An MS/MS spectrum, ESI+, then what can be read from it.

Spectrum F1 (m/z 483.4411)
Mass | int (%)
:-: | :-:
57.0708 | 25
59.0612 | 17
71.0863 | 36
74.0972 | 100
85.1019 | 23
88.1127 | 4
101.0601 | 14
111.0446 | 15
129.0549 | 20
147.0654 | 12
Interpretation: Best ion formula, uncertain: C30H59O4+. Estimated probability 0.66. Eluted at 3.8 min.
Possible structures for C30H58O4 [M+H]+ (probability): bis(10-methylundecyl) hexanedioate, CC(C)CCCCCCCCCOC(=O)CCCCC(=O)OCCCCCCCCCC(C)C 0.08; didodecyl hexanedioate, CCCCCCCCCCCCOC(=O)CCCCC(=O)OCCCCCCCCCCCC 0.07; something else 0.85
Fragment ions: 147.0654 C6H11O4+; 129.0549 C6H9O3+; 111.0446 C6H7O2+; 101.0601 C5H9O2+; 85.1019 C6H13+; 71.0863 C5H11+; 57.0708 C4H9+

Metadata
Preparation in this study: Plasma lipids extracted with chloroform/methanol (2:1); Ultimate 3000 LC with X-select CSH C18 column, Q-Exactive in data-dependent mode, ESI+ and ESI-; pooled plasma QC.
Run type: pooled QC
Title: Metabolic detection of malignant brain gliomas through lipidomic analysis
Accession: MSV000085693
